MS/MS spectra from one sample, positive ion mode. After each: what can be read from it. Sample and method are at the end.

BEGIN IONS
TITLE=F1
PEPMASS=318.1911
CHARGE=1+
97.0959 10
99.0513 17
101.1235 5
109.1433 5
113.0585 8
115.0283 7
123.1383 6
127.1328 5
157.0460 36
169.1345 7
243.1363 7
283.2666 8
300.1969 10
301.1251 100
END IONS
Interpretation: The ion is C15H28NO6+. A better scan would help confirm this. Much of the strong signal is not assigned to this ion. Eluted at 6.7 min.

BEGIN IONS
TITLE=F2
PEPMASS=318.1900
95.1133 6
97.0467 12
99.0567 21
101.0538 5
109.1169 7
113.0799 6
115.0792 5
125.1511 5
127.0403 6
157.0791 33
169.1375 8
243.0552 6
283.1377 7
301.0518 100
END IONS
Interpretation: Tentative composition C15H28NO6+. A better scan would help confirm this. Eluted at 7.4 min.

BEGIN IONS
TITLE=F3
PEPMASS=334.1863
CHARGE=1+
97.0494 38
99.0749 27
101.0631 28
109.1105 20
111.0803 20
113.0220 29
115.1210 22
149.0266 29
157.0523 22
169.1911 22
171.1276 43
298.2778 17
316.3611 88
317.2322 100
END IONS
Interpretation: By mass alone: 111.0803 C7H11O+. Eluted at 8.2 min.

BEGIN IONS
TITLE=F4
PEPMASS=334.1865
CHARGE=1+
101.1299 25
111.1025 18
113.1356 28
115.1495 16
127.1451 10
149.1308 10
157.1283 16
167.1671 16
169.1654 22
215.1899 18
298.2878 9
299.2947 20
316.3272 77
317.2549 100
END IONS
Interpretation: The ion is C15H28NO7+. A better scan would help confirm this. Eluted at 7.2 min.

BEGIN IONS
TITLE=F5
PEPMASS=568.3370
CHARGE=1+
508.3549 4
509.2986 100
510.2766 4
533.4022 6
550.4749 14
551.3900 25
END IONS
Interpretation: Likely formula C28H52NO7P ([M+Na]+, ion C28H52NNaO7P+). Likely class: Glycerophospholipids. A better scan would help confirm this. Eluted at 7.4 min.

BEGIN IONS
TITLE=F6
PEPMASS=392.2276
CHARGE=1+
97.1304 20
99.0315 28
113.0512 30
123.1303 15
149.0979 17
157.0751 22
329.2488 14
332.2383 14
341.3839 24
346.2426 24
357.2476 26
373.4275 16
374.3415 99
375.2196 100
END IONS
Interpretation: Tentative composition C18H34NO8+. A better scan would help confirm this. Eluted at 6.6 min.

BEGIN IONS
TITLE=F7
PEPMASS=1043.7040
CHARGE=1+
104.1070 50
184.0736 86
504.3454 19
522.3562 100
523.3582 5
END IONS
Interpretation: Fragments: 504.3454 C26H51NO6P+, 184.0736 C5H15NO4P+, 104.1070 C5H14NO+. The ion is C52H105N2O14P2+. Likely class: Glycerophospholipids. Eluted at 7.8 min.

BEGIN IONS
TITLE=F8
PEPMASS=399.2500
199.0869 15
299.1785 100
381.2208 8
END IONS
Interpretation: Likely Tri(butoxyethyl)phosphate, CCCCOCCOP(=O)(OCCOCCCC)OCCOCCCC (C18H39O7P, [M+H]+). Likely class: Organic phosphoric acids and derivatives. A better scan would help confirm this. Eluted at 7.5 min.
Chance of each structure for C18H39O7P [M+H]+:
  85% Tri(butoxyethyl)phosphate, CCCCOCCOP(=O)(OCCOCCCC)OCCOCCCC
  15% none of these

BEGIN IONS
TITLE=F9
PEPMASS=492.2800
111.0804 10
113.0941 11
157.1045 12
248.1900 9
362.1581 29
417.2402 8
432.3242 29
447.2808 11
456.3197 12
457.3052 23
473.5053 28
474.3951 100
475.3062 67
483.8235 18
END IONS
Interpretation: The ion is C23H42NO10+. A better scan would help confirm this. Eluted at 6.5 min.

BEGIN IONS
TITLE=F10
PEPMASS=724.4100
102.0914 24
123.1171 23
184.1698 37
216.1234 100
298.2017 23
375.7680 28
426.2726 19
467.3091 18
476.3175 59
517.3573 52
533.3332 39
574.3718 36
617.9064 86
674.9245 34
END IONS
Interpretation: By mass alone: 123.1171 C9H15+, 102.0914 C5H12NO+. Eluted at 8.1 min.

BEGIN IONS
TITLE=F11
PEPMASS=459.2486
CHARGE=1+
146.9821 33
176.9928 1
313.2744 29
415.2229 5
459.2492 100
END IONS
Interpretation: Assigned ions: 415.2229 C19H37NaO6P+, 313.2744 C19H37O3+, 146.9821 C2H5NaO4P+. [M+Na]+ of C21H41O7P; a weak lead is C=COP(=O)(O)OCC(O)COC(=O)CCCCCCCCCCCCCCC or something close to it. Likely class: Glycerophospholipids. Eluted at 7.6 min.
Chance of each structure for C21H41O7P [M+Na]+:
  25% C=COP(=O)(O)OCC(O)COC(=O)CCCCCCCCCCCCCCC
  10% CCCCCCCCCCCCCCCC(=O)OCC(O)COP1(=O)OCCO1 (in silico)
  65% none of these

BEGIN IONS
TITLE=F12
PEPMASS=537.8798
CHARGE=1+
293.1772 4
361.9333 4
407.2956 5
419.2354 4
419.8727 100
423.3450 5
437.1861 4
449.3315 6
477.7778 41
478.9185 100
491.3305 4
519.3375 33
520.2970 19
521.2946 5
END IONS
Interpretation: Likely inorganic or metal-containing ion. A better scan would help confirm this. Eluted at 6.7 min.

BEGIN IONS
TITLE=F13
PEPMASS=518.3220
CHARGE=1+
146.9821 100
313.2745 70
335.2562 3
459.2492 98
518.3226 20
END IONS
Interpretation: Precursor loses C3H9N to 459.2492. Peaks explained: 459.2492 C21H41NaO7P+, 313.2745 C19H37O3+, 146.9821 C2H5NaO4P+. Tentatively the lipid LPC 16:0 (C24H50NO7P, [M+Na]+). Eluted at 7.3 min.

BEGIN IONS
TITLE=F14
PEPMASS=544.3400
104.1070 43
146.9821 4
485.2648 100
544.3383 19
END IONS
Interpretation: Likely the lipid LPC 18:1 (C26H52NO7P, [M+Na]+). Another ion of the same compound would help confirm this. Eluted at 7.8 min.

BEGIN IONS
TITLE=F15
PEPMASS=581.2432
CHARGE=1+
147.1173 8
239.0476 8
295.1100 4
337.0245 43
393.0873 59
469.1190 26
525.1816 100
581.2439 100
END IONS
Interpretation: Precursor loses C4H8 to 525.1816. By mass alone: 147.1173 C11H15+. Candidate ion formulas, none certain: C29H43O8P2+ (score 0.12, explains 97%). Eluted at 8.0 min.

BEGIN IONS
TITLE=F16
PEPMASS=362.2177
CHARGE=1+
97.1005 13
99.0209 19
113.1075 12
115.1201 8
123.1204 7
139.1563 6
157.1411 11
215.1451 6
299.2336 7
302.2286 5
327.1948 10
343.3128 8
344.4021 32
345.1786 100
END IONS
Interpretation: The ion is C17H32NO7+. A better scan would help confirm this. Eluted at 7.5 min.

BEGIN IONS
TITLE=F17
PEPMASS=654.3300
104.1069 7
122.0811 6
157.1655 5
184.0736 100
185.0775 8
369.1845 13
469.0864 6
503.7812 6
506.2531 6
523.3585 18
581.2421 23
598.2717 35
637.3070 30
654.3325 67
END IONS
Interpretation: Tentative composition C33H54NO8P2+. Eluted at 7.9 min.

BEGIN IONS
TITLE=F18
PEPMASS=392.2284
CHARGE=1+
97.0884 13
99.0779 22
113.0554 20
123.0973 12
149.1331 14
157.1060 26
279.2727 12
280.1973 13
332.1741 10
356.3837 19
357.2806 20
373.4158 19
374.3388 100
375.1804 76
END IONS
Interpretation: Tentative composition C18H34NO8+. A better scan would help confirm this. Eluted at 7.2 min.

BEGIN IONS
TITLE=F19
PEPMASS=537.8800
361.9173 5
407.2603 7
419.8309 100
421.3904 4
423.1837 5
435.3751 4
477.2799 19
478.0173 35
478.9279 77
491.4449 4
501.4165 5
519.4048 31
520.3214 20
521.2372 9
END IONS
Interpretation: Likely inorganic or metal-containing ion. A better scan would help confirm this. Eluted at 7.4 min.

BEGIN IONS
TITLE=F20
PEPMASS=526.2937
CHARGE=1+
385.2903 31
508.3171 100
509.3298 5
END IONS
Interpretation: Tentative composition C30H36N7O2+. A better scan would help confirm this. Eluted at 6.8 min.

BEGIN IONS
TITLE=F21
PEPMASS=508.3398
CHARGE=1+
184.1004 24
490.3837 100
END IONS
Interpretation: Tentative composition C25H51NO7P+. A better scan would help confirm this. Much of the strong signal is not assigned to this ion. Eluted at 7.2 min.

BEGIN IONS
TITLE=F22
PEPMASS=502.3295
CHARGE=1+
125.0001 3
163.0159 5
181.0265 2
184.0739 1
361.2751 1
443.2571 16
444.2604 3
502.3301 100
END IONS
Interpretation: Precursor loses C3H9N to 443.2571. Fragment formulas: 443.2571 C23H40O6P+, 361.2751 C23H37O3+, 184.0739 C5H15NO4P+, 181.0265 C5H10O5P+, 163.0159 C5H8O4P+, 125.0001 C2H6O4P+. Tentative composition C26H49NO6P+. Eluted at 6.9 min.

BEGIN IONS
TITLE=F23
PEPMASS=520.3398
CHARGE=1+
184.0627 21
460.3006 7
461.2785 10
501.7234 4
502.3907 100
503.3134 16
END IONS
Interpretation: Precursor loses NH3 to 503.3134. Tentative composition C26H51NO7P+. A better scan would help confirm this. Much of the strong signal is not assigned to this ion. Eluted at 7.2 min.

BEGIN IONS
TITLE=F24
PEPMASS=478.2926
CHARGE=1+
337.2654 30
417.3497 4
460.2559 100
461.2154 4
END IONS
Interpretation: The ion is C23H45NO7P+. A better scan would help confirm this. Eluted at 7.2 min.

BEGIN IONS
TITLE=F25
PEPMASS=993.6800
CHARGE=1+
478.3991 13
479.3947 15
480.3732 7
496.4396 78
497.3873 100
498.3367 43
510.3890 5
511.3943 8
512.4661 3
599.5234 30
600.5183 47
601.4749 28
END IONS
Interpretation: Tentative composition C48H101N2O14P2+. What was isolated is the M+2 isotope of that ion. Eluted at 7.6 min.

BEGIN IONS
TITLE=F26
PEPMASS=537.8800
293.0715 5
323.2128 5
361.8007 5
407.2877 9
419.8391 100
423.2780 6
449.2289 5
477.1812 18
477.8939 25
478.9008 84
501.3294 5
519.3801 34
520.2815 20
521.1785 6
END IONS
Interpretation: Likely inorganic or metal-containing ion. Eluted at 8.3 min.

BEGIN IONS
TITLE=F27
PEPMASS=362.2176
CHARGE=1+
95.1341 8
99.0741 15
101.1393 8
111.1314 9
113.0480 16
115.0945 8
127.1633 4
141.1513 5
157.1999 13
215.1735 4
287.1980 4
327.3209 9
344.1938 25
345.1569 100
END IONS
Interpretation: The ion is C17H32NO7+. A better scan would help confirm this. Eluted at 6.7 min.

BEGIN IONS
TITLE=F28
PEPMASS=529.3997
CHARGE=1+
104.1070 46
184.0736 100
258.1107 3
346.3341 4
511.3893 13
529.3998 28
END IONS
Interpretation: Precursor loses H2O to 511.3893. Candidate ion formulas, none certain: C32H53N2O4+ (score 0.82, explains 89%); C25H58N2O7P+ (score 0.15, explains 100%). Top candidate: [M+H]+ of C32H52N2O4. Assuming C32H53N2O4+: peaks explained: 511.3893 C32H51N2O3+, 104.1070 C5H14NO+. Eluted at 7.7 min.

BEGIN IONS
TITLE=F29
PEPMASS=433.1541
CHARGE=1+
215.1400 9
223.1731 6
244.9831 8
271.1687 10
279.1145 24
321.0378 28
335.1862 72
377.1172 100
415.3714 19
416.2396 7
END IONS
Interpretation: Candidate ion formulas, none certain: C20H25N4O5S+ (score 0.24, explains 55%). Eluted at 7.7 min.

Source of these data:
Sample origin: Homo sapiens
Mass spectrometer: LTQ Velos ETD
Run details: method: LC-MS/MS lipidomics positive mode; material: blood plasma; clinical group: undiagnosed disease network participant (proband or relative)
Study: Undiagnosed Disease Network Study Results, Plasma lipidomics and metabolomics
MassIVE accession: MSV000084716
